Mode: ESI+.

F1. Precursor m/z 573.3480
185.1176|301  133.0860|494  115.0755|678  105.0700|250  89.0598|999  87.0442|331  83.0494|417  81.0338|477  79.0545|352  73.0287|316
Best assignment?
Tentative composition C26H53O13+. A better scan would help confirm this. Estimated probability 0.79. Eluted at 3.9 min.
Fragment ions: 185.1176 C10H17O3+; 115.0755 C6H11O2+; 105.0700 C8H9+; 89.0598 C4H9O2+; 87.0442 C4H7O2+; 83.0494 C5H7O+; 81.0338 C5H5O+; 79.0545 C6H7+; 73.0287 C3H5O2+
Possible structures for C26H54O14 [M+H-H2O]+ (probability): 27% HO-PEG13-OH, OCCOCCOCCOCCOCCOCCOCCOCCOCCOCCOCCOCCOCCO; 73% none of these

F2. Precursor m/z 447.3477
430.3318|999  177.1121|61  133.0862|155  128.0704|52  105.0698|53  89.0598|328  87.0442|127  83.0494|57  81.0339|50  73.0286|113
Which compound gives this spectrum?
Tentative composition C28H47O4+. This spectrum alone may not be enough to confirm it. Some main peaks are unassigned, so the spectrum may be mixed. Eluted at 3.7 min.

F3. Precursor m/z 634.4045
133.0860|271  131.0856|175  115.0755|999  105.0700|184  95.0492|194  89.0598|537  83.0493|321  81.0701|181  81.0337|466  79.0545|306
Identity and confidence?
Small ions: 131.0856 C10H11+, 115.0755 C6H11O2+, 105.0700 C8H9+, 95.0492 C6H7O+, 89.0598 C4H9O2+, 83.0493 C5H7O+, 81.0701 C6H9+, 81.0337 C5H5O+, 79.0545 C6H7+. Possible markers: 89.0598 (polyethylene glycol unit). Eluted at 3.9 min.

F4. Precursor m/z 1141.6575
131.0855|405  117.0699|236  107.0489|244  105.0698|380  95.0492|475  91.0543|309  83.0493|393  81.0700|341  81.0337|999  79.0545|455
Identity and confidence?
Tentatively OCCOCCOCCOCCOCCOCCOCCOCCOCCOCCOCCOCCOCCOCCOCCOCCOCCOCCOCCOCCOCCOCCOCCOCCOCCO (C50H102O26, [M+Na]+). This ion alone may not settle the call. Estimated probability 0.57. Eluted at 3.7 min.
Fragment ions: 131.0855 C10H11+; 117.0699 C9H9+; 107.0489 C7H7O+; 105.0698 C8H9+; 95.0492 C6H7O+; 91.0543 C7H7+; 83.0493 C5H7O+; 81.0700 C6H9+; 81.0337 C5H5O+; 79.0545 C6H7+

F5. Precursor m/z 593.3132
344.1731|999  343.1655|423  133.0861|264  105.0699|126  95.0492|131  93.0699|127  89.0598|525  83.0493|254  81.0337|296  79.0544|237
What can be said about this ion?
C26H50NaO13+; most likely C26H50O13 as [M+Na]+. No structure assigned. This ion alone may not settle the call. Estimated probability 0.88. Eluted at 3.8 min.
Fragment ions: 105.0699 C8H9+; 95.0492 C6H7O+; 93.0699 C7H9+; 89.0598 C4H9O2+; 83.0493 C5H7O+; 81.0337 C5H5O+; 79.0544 C6H7+

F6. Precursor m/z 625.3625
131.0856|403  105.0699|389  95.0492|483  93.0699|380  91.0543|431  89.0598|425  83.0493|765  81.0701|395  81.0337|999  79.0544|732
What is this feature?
Tentative composition C34H49N4O7+. A better scan would help confirm this. Estimated probability 0.69. Eluted at 3.8 min.
Fragment ions: 131.0856 C10H11+; 105.0699 C8H9+; 95.0492 C6H7O+; 93.0699 C7H9+; 91.0543 C7H7+; 83.0493 C5H7O+; 81.0701 C6H9+; 81.0337 C5H5O+; 79.0544 C6H7+

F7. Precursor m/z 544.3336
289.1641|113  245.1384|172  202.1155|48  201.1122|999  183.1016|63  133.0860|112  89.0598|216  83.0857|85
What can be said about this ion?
Tentatively O=C(CCCCCCC(=O)OCCOCCOCCOCCO)OCCOCCOCCOCCO (C24H46O12, [M+NH4]+). Likely class: Fatty Acyls. Estimated probability 0.61. Eluted at 3.7 min.
Fragment ions: 289.1641 C14H25O6+; 245.1384 C12H21O5+; 201.1122 C10H17O4+; 183.1016 C10H15O3+; 89.0598 C4H9O2+; 83.0857 C6H11+
Possible structures for C24H46O12 [M+NH4]+ (probability): 61% O=C(CCCCCCC(=O)OCCOCCOCCOCCO)OCCOCCOCCOCCO; 39% none of these

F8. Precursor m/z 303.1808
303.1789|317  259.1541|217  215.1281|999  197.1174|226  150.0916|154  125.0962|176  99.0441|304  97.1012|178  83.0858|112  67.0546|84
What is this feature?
C15H27O6+; most likely C15H26O6 as [M+H]+. No structure assigned. A better scan would help confirm this. Estimated probability 0.79. Eluted at 3.7 min.
Fragment ions: 303.1789 C15H27O6+ (precursor); 259.1541 C13H23O5+; 215.1281 C11H19O4+; 197.1174 C11H17O3+; 125.0962 C8H13O+; 99.0441 C5H7O2+; 97.1012 C7H13+; 83.0858 C6H11+; 67.0546 C5H7+
Possible structures for C15H26O6 [M+H]+ (probability): 14% O=C1CCCCCCCC(=O)OCCOCCOCCO1 (in silico); 86% none of these

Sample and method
Sample origin: Homo sapiens
MS platform: Q Exactive
Method: C18 RP-UHPLC Q Exactive positive
Material: feces
Extract: 50% methanol
Swab type: S1
Project: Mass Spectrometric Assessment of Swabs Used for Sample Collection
Keywords: Swab, metabolomics, GNPS, feces
